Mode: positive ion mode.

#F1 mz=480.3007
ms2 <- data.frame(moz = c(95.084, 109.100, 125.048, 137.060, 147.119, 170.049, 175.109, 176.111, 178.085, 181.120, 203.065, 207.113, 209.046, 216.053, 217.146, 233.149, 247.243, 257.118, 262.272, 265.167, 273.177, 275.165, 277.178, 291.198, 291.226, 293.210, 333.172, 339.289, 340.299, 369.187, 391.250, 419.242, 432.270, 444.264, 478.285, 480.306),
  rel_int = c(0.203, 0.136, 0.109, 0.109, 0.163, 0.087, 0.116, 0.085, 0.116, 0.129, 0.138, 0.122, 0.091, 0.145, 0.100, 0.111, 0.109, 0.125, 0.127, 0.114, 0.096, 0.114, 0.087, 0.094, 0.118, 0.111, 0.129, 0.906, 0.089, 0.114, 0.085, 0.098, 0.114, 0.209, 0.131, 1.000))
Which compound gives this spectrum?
A weak lead: LPE 18:1, C23H46NO7P, [M+H]+. This scan alone may not settle the call. Confidence 0.59. Eluted at 359 s.
Peak formulas, by exact mass: 95.084 = C7H11+; 109.100 = C8H13+; 137.060 = C8H9O2+; 178.085 = C10H12NO2+; 207.113 = C9H20O3P+; 217.146 = C11H21O4+; 247.243 = C18H31+; 339.289 = C21H39O3+ loss of C2H8NO4P; 480.306 = precursor

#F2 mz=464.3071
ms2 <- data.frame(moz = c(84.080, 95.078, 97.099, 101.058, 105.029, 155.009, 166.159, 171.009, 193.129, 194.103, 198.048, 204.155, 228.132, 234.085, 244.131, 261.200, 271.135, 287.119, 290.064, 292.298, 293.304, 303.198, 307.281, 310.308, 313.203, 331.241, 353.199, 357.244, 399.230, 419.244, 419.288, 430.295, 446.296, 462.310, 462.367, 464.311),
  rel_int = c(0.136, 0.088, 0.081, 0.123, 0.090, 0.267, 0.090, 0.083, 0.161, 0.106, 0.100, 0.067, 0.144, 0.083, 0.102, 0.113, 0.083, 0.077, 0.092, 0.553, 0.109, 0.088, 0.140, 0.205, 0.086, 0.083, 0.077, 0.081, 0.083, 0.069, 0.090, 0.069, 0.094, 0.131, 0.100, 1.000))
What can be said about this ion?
Neutral losses: CH3NO to 419.288. Small ions: 84.080 C5H10N+. Eluted at 368 s.

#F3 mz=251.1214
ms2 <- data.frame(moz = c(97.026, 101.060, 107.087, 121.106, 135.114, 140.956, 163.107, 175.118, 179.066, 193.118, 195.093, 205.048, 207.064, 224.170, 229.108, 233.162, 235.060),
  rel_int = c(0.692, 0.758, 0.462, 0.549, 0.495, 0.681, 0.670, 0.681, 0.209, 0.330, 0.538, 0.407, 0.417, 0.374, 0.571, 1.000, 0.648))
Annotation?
Small ions: 163.107 C6H15N2O3+, 107.087 C8H11+. Eluted at 278 s.

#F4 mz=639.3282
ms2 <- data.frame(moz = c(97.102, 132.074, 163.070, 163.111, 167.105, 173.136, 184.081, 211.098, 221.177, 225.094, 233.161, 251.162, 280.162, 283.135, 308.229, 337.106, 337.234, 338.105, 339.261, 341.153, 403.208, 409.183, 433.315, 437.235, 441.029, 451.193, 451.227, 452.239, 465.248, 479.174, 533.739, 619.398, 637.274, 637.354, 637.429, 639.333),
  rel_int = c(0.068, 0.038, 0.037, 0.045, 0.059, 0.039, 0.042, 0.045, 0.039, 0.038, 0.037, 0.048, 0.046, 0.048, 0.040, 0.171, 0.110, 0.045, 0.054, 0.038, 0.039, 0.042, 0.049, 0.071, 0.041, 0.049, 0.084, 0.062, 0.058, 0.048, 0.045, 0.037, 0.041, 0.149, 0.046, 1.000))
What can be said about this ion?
Small ions: 97.102 C7H13+. Eluted at 352 s.

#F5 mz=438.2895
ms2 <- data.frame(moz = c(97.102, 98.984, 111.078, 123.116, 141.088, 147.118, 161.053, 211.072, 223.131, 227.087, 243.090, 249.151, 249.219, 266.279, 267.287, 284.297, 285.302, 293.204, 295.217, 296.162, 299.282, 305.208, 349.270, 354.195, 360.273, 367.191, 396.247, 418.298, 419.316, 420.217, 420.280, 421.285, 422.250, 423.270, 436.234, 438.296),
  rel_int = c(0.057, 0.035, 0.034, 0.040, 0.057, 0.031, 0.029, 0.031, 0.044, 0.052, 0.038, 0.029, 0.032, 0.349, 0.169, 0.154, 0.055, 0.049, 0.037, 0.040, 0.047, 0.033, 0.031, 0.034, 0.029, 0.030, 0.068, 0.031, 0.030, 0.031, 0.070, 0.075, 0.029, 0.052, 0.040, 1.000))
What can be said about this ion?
Neutral losses: H2O to 420.280, C3H6 to 396.247. Small ions: 147.118 C11H15+, 97.102 C7H13+. Eluted at 359 s.

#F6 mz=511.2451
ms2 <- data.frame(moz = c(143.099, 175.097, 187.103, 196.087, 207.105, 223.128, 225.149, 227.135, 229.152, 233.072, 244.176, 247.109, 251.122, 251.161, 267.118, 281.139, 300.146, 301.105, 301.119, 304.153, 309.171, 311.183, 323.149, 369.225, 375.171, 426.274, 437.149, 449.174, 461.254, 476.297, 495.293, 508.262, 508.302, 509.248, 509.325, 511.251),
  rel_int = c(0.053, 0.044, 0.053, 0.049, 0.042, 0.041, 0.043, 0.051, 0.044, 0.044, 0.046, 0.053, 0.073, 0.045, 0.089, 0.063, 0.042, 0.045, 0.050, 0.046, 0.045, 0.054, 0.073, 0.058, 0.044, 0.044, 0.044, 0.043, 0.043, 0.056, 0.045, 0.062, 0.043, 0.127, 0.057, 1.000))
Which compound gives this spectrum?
Best ion formula, uncertain: C22H35N6O8+. The call may need more than this one scan. Confidence 0.67. Eluted at 270 s.
Peak formulas, by exact mass: 196.087 = C12H10N3+; 227.135 = C6H19N4O5+; 244.176 = C10H22N5O2+; 247.109 = C13H15N2O3+; 301.119 = C16H17N2O4+

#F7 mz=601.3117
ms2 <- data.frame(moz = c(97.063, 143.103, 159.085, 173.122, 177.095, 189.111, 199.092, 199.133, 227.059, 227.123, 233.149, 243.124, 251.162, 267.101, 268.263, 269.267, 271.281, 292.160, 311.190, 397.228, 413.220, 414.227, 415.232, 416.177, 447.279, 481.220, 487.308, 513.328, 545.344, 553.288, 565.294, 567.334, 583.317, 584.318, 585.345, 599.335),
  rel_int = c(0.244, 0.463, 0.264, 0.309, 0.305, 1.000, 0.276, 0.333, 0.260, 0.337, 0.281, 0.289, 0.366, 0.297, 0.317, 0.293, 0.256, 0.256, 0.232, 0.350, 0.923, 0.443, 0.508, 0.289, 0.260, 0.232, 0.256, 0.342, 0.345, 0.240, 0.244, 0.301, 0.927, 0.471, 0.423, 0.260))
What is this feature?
Neutral losses: H2S to 567.334, 2 H2O to 565.294. Eluted at 312 s.

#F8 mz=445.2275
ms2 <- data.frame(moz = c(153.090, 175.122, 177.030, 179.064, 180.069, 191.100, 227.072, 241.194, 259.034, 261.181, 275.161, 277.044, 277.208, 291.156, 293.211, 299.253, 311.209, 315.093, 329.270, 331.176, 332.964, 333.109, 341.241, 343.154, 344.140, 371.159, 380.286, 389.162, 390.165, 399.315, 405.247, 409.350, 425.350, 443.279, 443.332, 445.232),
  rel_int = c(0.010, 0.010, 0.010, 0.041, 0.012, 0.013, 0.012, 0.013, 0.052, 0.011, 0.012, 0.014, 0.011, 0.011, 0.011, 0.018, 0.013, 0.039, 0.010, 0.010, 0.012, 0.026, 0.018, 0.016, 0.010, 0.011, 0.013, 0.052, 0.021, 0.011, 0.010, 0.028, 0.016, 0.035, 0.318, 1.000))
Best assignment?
Best ion formula, uncertain: C20H39NaO7P+. Another ion of the same compound would help confirm this. Eluted at 401 s.

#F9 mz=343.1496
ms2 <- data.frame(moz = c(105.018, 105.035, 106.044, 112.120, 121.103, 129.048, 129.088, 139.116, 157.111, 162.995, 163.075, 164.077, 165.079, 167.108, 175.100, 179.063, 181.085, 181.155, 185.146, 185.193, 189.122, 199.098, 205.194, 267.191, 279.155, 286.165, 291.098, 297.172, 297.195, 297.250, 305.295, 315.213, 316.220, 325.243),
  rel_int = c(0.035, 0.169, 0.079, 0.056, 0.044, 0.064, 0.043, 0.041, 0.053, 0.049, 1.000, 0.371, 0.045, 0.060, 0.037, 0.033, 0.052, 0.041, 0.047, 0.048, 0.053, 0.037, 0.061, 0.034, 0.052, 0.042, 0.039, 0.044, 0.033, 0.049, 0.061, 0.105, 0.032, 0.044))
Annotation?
[M+H]+ of C20H22O5; probably Di(propylene glycol) dibenzoate, CC(COCC(C)OC(=O)c1ccccc1)OC(=O)c1ccccc1 or a near isomer. Confidence 0.74. Eluted at 358 s.
Structure candidates for C20H22O5 [M+H]+, most likely first: 0.45 Di(propylene glycol) dibenzoate, CC(COCC(C)OC(=O)c1ccccc1)OC(=O)c1ccccc1; 0.04 2-(2-benzoyloxypropoxy)propyl benzoate, CC(COC(=O)c1ccccc1)OCC(C)OC(=O)c1ccccc1; 0.03 3-(3-benzoyloxypropoxy)propyl benzoate, O=C(OCCCOCCCOC(=O)c1ccccc1)c1ccccc1; 0.48 other
Peak formulas, by exact mass: 121.103 = C9H13+; 163.075 = C10H11O2+ loss of C10H12O3; 167.108 = C10H15O2+ loss of C10H8O3; 181.085 = C10H13O3+ loss of C10H10O2

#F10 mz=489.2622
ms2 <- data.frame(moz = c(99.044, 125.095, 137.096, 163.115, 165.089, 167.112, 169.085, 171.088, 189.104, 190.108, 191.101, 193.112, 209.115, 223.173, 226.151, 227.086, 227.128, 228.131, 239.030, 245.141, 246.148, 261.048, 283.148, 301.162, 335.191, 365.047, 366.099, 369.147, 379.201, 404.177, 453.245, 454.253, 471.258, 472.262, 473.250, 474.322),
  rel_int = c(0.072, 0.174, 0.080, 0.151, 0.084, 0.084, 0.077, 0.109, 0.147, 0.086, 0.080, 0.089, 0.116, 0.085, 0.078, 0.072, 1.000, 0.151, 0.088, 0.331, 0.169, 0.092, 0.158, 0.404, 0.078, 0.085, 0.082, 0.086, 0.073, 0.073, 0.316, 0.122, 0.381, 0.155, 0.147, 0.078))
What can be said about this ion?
Neutral losses: H2O to 471.258, 2 H2O to 453.245. Eluted at 270 s.

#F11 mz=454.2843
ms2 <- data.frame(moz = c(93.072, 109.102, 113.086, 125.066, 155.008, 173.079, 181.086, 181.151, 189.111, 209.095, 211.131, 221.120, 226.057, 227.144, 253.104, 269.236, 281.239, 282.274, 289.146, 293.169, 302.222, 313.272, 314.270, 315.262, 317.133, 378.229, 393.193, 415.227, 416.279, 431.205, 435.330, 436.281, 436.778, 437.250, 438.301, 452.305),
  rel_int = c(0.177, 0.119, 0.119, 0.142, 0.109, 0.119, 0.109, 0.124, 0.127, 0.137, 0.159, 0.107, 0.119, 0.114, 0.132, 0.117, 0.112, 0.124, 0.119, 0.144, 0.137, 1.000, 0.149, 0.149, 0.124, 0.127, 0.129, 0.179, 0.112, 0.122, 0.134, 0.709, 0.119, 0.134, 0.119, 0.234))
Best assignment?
Neutral losses: C2H8NO4P to 313.272. Small ions: 109.102 C8H13+, 93.072 C7H9+. Eluted at 351 s.

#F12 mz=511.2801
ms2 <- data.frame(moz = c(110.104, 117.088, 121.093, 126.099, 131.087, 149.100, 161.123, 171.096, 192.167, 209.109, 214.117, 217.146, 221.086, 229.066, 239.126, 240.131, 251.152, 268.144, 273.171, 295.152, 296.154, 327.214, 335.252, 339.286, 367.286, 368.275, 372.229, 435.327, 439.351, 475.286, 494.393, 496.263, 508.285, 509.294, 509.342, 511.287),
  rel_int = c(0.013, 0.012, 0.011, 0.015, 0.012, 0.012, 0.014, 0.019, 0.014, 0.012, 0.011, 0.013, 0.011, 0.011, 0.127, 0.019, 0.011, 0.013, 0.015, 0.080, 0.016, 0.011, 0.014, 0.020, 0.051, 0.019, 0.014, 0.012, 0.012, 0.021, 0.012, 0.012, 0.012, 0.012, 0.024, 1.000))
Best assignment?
Neutral losses: C6H8O6 to 335.252. Small ions: 131.087 C10H11+. Eluted at 371 s.

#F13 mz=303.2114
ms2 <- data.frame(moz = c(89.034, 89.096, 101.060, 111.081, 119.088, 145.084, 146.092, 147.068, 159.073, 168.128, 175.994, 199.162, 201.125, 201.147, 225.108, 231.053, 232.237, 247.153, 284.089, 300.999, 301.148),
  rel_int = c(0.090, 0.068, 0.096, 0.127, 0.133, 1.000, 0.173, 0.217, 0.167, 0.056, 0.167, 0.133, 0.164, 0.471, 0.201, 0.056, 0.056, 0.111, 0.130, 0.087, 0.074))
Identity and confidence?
Neutral losses: C4H8 to 247.153. Small ions: 89.096 C5H13O+. Eluted at 399 s.

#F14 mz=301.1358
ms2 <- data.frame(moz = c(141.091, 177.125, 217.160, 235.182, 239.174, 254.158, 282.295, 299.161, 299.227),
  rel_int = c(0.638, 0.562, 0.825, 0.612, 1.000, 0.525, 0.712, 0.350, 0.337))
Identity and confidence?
Best ion formula, uncertain: C16H22NaO4+. Another ion of the same compound would help confirm this. Eluted at 377 s.

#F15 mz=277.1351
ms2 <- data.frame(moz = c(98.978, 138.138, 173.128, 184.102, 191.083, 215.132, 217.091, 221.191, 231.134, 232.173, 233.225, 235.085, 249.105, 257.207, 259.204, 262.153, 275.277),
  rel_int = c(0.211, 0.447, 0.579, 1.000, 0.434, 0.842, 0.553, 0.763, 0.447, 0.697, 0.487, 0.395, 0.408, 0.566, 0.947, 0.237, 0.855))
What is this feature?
Neutral losses: C2H4 to 249.105, CH2O2 to 231.134. Eluted at 301 s.

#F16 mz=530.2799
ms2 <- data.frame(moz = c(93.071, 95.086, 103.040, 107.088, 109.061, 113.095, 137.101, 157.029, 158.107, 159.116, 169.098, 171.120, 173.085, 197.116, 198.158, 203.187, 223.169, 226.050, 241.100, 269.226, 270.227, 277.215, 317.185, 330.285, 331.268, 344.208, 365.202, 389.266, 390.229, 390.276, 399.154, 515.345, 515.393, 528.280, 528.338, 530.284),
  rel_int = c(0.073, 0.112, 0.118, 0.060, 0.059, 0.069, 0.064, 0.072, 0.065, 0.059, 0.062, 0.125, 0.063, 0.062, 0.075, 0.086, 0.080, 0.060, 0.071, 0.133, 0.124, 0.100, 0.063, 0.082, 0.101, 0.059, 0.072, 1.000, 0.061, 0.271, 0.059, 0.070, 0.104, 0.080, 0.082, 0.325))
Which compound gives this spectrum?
Neutral losses: C2H8NO4P to 389.266. Small ions: 95.086 C7H11+, 93.071 C7H9+. Eluted at 352 s.

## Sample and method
Source: Mus musculus
Acquired on: maXis
Preparation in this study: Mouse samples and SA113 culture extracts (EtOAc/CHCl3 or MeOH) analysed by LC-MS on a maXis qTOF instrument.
Study design: Mice with atopic dermatitis model samples grouped G1 to G4 were analysed by LC-MS, alongside cultures of Staphylococcus aureus SA113 extracted with different solvents. Blanks and a standard mix were run for quality control.
Group: G1
Study: Staphylococcus aureus SA113 - Mice atopic dermatitis experiments
Repository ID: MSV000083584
